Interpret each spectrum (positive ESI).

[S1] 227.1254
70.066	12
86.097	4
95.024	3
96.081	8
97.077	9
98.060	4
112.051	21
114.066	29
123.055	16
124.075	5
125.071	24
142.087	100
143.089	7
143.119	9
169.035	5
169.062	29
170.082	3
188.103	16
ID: The ion is C8H15N6O2+. A better scan would help confirm this. Estimated probability 0.94. It comes off at 18 s.
Candidates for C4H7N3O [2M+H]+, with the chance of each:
Creatinine, CN1CC(=O)NC1=N 0.30
not listed 0.70
Peaks:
70.066: C4H8N+ (loss of C4H7N5O2)
97.077: C5H9N2+ (loss of C3H6N4O2)
112.051: C4H6N3O+ (loss of C4H9N3O)
114.066: C4H8N3O+ (loss of C4H7N3O)
123.055: C6H7N2O+ (loss of C2H8N4O)
125.071: C6H9N2O+ (loss of C2H6N4O)

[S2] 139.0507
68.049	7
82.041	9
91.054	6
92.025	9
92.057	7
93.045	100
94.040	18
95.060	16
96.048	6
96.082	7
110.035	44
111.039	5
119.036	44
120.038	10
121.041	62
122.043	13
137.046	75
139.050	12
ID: [M+H]+ of C6H6N2O2, probably Urocanic acid, O=C(O)C=Cc1cnc[nH]1. It comes off at 19 s.

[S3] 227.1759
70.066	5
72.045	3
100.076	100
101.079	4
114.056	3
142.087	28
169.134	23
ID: C12H23N2O2+; most likely C12H22N2O2 as [M+H]+. No structure assigned. Estimated probability 0.86. It comes off at 22 s.
Peaks:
70.066: C4H8N+ (loss of C8H15NO2)
100.076: C5H10NO+ (loss of C7H13NO)
142.087: C7H12NO2+ (loss of C5H11N)
169.134: C9H17N2O+ (loss of C3H6O)

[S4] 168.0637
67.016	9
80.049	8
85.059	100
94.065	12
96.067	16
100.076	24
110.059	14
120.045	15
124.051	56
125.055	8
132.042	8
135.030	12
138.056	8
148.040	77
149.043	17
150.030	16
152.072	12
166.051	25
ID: The ion is C6H11NNaO3+. Another ion of the same compound would help confirm this. Much of the strong signal is not assigned to this ion. It comes off at 24 s.

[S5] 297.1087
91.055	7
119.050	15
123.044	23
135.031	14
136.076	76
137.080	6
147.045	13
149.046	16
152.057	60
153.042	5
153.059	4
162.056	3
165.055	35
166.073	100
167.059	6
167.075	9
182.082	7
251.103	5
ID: Ion formula probably C13H17N2O6+. Estimated probability 0.58. It comes off at 29 s.
Candidates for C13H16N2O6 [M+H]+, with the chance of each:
NC(CC(=O)NC(Cc1ccc(O)cc1)C(=O)O)C(=O)O 0.21
Aspartyltyrosine, NC(CC(=O)O)C(=O)NC(Cc1ccc(O)cc1)C(=O)O 0.16
not listed 0.63
Peaks:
91.055: C7H7+
119.050: C8H7O+ (loss of C5H10N2O5)
123.044: C7H7O2+ (loss of C6H10N2O4)
135.031: C7H5NO2+•
136.076: C8H10NO+ (loss of C5H7NO5)
147.045: C9H7O2+ (loss of C4H10N2O4)
149.046: C5H9O5+ (loss of C8H8N2O)
165.055: C9H9O3+ (loss of C4H8N2O3)
166.073: C5H12NO5+ (loss of C8H5NO)
182.082: C9H12NO3+ (loss of C4H5NO3)
251.103: C12H15N2O4+ (loss of CH2O2)

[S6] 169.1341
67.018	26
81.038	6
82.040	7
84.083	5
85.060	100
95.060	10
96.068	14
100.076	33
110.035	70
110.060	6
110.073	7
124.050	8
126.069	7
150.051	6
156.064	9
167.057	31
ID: Ion formula probably C9H17N2O+. May be an in-source fragment. Much of the strong signal is not assigned to this ion. It comes off at 29 s.

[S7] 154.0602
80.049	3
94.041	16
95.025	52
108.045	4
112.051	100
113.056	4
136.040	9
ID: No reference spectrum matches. Formula: undetermined. By mass alone: 112.051 C4H6N3O+, 95.025 C4H3N2O+. It comes off at 34 s.

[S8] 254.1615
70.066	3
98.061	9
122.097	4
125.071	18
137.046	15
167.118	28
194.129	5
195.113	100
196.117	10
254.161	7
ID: [M+H]+ of C11H19N5O2; a weak lead is Verpacamide A, NC(N)=NCCCC1NC(=O)C2CCCN2C1=O or something close to it. Likely class: Carboxylic acids and derivatives. Estimated probability 0.68. It comes off at 35 s.
Candidates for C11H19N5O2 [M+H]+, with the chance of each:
Verpacamide A, NC(N)=NCCCC1NC(=O)C2CCCN2C1=O 0.68
not listed 0.32
Peaks:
98.061: C5H8NO+ (loss of C6H12N4O)
125.071: C6H9N2O+ (loss of C5H11N3O)
137.046: C5H5N4O+ (loss of C6H15NO)
167.118: C9H15N2O+ (loss of C2H5N3O)
194.129: C10H16N3O+ (loss of CH4N2O)
195.113: C10H15N2O2+ (loss of CH5N3)
254.161: precursor

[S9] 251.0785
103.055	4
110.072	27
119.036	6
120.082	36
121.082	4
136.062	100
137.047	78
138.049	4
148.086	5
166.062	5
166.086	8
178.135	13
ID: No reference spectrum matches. Formula: undetermined. By mass alone: 110.072 C5H8N3+. It comes off at 37 s.

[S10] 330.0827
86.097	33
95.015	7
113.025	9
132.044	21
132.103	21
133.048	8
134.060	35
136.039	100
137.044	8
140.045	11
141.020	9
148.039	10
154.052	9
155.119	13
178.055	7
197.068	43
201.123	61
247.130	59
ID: Ion formula probably C13H16NO9+. It comes off at 55 s.

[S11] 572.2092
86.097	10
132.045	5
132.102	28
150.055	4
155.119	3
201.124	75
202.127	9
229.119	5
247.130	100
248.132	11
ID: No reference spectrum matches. Formula: undetermined. By mass alone: 132.102 C6H14NO2+, 86.097 C5H12N+. It comes off at 56 s.

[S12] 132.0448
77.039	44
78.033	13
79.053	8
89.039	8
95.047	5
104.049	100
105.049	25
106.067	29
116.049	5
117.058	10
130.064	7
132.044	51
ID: Ion formula probably C8H6NO+. This spectrum alone may not be enough to confirm it. Estimated probability 0.84. It comes off at 58 s.
Candidates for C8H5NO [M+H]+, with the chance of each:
4-cyanobenzaldehyde, N#Cc1ccc(C=O)cc1 0.07
indol-5-one, O=C1C=CC2=NC=CC2=C1 0.03
not listed 0.90
Peaks:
77.039: C6H5+ (loss of C2HNO)
78.033: C5H4N+ (loss of C3H2O)
89.039: C7H5+ (loss of HNCO)
104.049: C7H6N+ (loss of CO)
132.044: precursor

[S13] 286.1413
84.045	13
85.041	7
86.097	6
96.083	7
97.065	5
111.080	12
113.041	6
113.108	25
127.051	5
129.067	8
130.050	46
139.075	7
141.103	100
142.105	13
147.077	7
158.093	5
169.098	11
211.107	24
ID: Ion formula probably C12H20N3O5+. Another ion of the same compound would help confirm this. Estimated probability 0.56. It comes off at 64 s.
Peaks:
84.045: C4H6NO+
86.097: C5H12N+
97.065: C6H9O+ (loss of C6H11N3O4)
111.080: C7H11O+ (loss of C5H9N3O4)
113.108: C6H13N2+ (loss of C6H7NO5)
127.051: C5H7N2O2+ (loss of C7H13NO3)
129.067: C5H9N2O2+ (loss of C7H11NO3)
130.050: C5H8NO3+ (loss of C7H12N2O2)
141.103: C7H13N2O+ (loss of C5H7NO4)
147.077: C5H11N2O3+ (loss of C7H9NO2)
158.093: C6H12N3O2+ (loss of C6H8O3)
169.098: C8H13N2O2+ (loss of C4H7NO3)

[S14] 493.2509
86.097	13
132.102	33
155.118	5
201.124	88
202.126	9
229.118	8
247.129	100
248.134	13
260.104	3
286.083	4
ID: C20H37N4O10+; most likely C10H18N2O5 as [2M+H]+. No structure assigned. Another ion of the same compound would help confirm this. Estimated probability 0.81. It comes off at 65 s.
Peaks:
86.097: C5H12N+
132.102: C6H14NO2+
155.118: C8H15N2O+
201.124: C9H17N2O3+
247.129: C10H19N2O5+

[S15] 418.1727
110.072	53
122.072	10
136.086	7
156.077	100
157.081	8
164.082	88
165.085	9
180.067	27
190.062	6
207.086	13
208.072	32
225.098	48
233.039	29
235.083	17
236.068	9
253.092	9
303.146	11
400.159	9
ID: [M+H]+ of C19H23N5O6; a weak lead is NC(CC(=O)O)C(=O)NC(Cc1cnc[nH]1)C(=O)NC(Cc1ccccc1)C(=O)O or something close to it. Estimated probability 0.52. It comes off at 68 s.
Candidates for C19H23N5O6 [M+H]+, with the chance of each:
NC(CC(=O)O)C(=O)NC(Cc1cnc[nH]1)C(=O)NC(Cc1ccccc1)C(=O)O 0.26
not listed 0.74
Peaks:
110.072: C5H8N3+
122.072: C6H8N3+
136.086: C7H10N3+
156.077: C6H10N3O2+
164.082: C8H10N3O+
180.067: C9H10NO3+
190.062: C9H8N3O2+
208.072: C9H10N3O3+
225.098: C9H13N4O3+ (loss of C10H11NO3)
233.039: C5H7N5O6+•
235.083: C10H11N4O3+ (loss of C9H13NO3)
236.068: C10H10N3O4+ (loss of C9H14N2O2)
303.146: C15H19N4O3+ (loss of C4H5NO3)

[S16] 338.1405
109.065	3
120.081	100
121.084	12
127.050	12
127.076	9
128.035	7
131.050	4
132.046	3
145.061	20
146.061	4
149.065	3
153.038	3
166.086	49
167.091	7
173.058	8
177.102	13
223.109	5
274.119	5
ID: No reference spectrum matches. Formula: undetermined. By mass alone: 127.076 C7H11O2+, 127.050 C5H7N2O2+, 120.081 C8H10N+. It comes off at 91 s.

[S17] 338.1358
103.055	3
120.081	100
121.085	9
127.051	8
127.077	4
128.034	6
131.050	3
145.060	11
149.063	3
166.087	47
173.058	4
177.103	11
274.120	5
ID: [M+H]+ of C15H19N3O6; a weak lead is Asp-Gly-Phe, NC(CC(=O)O)C(=O)NCC(=O)NC(Cc1ccccc1)C(=O)O or something close to it. Estimated probability 0.51. It comes off at 91 s.
Candidates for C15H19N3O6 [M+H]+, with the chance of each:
Asp-Gly-Phe, NC(CC(=O)O)C(=O)NCC(=O)NC(Cc1ccccc1)C(=O)O 0.22
not listed 0.78
Peaks:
120.081: C8H10N+
127.051: C5H7N2O2+
128.034: C5H6NO3+
166.087: C9H12NO2+ (loss of C6H8N2O4)
177.103: C10H13N2O+ (loss of C5H7NO5)
274.120: C14H16N3O3+ (loss of CH2O2 + H2O)

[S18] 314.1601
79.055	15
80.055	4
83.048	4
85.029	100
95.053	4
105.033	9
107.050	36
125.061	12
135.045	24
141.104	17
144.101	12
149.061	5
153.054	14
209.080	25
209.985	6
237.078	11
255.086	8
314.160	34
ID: Ion formula probably C15H24NO6+. Another ion of the same compound would help confirm this. Estimated probability 0.88. It comes off at 102 s.
Peaks:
79.055: C6H7+
85.029: C4H5O2+
107.050: C7H7O+
125.061: C7H9O2+ (loss of C8H15NO4)
135.045: C8H7O2+ (loss of C7H17NO4)
153.054: C8H9O3+ (loss of C7H15NO3)
314.160: precursor

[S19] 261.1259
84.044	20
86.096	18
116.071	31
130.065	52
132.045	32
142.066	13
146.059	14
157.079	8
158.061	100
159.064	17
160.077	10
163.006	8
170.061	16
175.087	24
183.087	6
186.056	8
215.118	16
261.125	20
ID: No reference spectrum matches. Formula: undetermined. By mass alone: 142.066 C10H8N+, 116.071 C5H10NO2+, 86.096 C5H12N+, 84.044 C4H6NO+. It comes off at 113 s.

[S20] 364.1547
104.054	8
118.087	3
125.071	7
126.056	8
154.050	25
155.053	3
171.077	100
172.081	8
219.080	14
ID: [M+H]+ of C14H25N3O6S; a weak lead is Asp-Met-Val, CSCCC(NC(=O)C(N)CC(=O)O)C(=O)NC(C(=O)O)C(C)C or something close to it. Estimated probability 0.51. It comes off at 115 s.
Candidates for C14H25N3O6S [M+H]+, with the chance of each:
Asp-Met-Val, CSCCC(NC(=O)C(N)CC(=O)O)C(=O)NC(C(=O)O)C(C)C 0.31
not listed 0.69
Peaks:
104.054: C4H10NS+
125.071: C6H9N2O+
126.056: C6H8NO2+
154.050: C7H8NO3+
171.077: C7H11N2O3+ (loss of C7H15NO3S)
219.080: C8H15N2O3S+ (loss of C6H11NO3)

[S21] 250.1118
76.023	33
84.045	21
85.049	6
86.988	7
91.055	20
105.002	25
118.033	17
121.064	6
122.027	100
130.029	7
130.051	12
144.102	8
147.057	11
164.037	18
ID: Ion formula probably C10H20NO4S+. Estimated probability 0.66. It comes off at 117 s.
Candidates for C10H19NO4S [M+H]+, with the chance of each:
CCCCC(O)CC(=O)NC(CS)C(=O)O (in silico) 0.14
N-acetylfelinine*, CC(=O)NC(CSC(C)(C)CCO)C(=O)O 0.05
not listed 0.81
Peaks:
84.045: C4H6NO+ (loss of C6H14O3S)
91.055: C7H7+ (loss of C3H13NO4S)
105.002: C3H5O2S+ (loss of C7H15NO2)
118.033: C4H8NOS+ (loss of C6H12O3)
122.027: C3H8NO2S+ (loss of C7H12O2)
130.051: C5H8NO3+ (loss of C5H12OS)
144.102: C7H14NO2+ (loss of C3H6O2S)

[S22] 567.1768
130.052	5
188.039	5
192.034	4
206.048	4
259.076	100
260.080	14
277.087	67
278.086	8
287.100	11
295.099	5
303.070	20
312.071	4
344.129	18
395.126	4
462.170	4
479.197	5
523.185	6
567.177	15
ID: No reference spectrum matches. Candidate ion formulas, none certain: C24H31N4O10S+ (score 0.21, explains 93%). It comes off at 126 s.

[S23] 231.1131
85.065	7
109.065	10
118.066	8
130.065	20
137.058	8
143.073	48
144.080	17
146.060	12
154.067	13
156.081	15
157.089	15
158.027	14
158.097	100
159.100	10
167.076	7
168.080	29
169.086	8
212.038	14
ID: [M+H]+ of C13H14N2O2, probably Tetrahydroharman-3-carboxylic acid, CC1NC(C(=O)O)Cc2c1[nH]c1ccccc21. Likely class: Harmala alkaloids. Estimated probability 0.71. It comes off at 129 s.
Candidates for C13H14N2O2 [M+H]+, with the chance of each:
Tetrahydroharman-3-carboxylic acid, CC1NC(C(=O)O)Cc2c1[nH]c1ccccc21 0.71
CC1c2c([nH]c3ccccc23)CNC1C(=O)O 0.04
not listed 0.25
Peaks:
85.065: C5H9O+ (loss of C8H6N2O)
109.065: C7H9O+ (loss of C6H6N2O)
118.066: C8H8N+ (loss of C5H7NO2)
130.065: C9H8N+ indolylmethyl (quinolinium)
143.073: C10H9N+•
144.080: C10H10N+ (loss of C3H5NO2)
146.060: C9H8NO+ (loss of C4H7NO)
156.081: C11H10N+ (loss of C2H5NO2)
157.089: C11H11N+•
158.097: C11H12N+ (loss of C2H3NO2)

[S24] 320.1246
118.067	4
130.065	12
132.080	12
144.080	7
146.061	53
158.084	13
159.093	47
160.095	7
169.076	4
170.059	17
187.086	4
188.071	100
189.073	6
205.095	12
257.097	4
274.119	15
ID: [M+H]+ of C15H17N3O5; a weak lead is NC(CC(=O)NC(Cc1c[nH]c2ccccc12)C(=O)O)C(=O)O or something close to it. Estimated probability 0.52. It comes off at 130 s.
Candidates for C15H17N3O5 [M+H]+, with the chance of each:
NC(CC(=O)NC(Cc1c[nH]c2ccccc12)C(=O)O)C(=O)O 0.40
aspartyltryptophan, NC(CC(=O)O)C(=O)NC(Cc1c[nH]c2ccccc12)C(=O)O 0.21
not listed 0.39
Peaks:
130.065: C9H8N+ (loss of C6H10N2O5)
146.061: C9H8NO+ (loss of C6H10N2O4)
158.084: C10H10N2+•
159.093: C10H11N2+ (loss of C5H7NO5)
187.086: C11H11N2O+ (loss of C4H7NO4)
188.071: C11H10NO2+ (loss of C4H8N2O3)
274.119: C14H16N3O3+ (loss of CH2O2)

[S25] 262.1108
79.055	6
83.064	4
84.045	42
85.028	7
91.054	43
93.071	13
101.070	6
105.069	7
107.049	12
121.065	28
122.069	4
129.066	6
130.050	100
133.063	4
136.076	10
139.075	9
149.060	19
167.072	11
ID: Ion formula probably C11H20NO4S+. This spectrum alone may not be enough to confirm it. Estimated probability 0.50. It comes off at 134 s.
Peaks:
79.055: C6H7+ (loss of C5H13NO4S)
84.045: C4H6NO+ (loss of C7H14O3S)
85.028: C4H5O2+ (loss of C7H15NO2S)
91.054: C7H7+ (loss of C4H13NO4S)
93.071: C7H9+ (loss of C4H11NO4S)
105.069: C8H9+ (loss of C3H11NO4S)
107.049: C7H7O+ (loss of C4H13NO3S)
121.065: C8H9O+ (loss of C3H11NO3S)
130.050: C5H8NO3+ (loss of C6H12OS)
136.076: C8H10NO+ (loss of C3H10O3S)
149.060: C9H9O2+ (loss of C2H11NO2S)

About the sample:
Organism or sample type: Homo sapiens
Acquired on: maXis
Preparation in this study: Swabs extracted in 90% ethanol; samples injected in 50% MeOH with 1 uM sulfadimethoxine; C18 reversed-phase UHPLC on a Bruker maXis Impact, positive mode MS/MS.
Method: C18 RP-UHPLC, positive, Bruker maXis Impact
Material: urine
Clinical group: pregnant
Treatment: before probiotic supplement
Dataset: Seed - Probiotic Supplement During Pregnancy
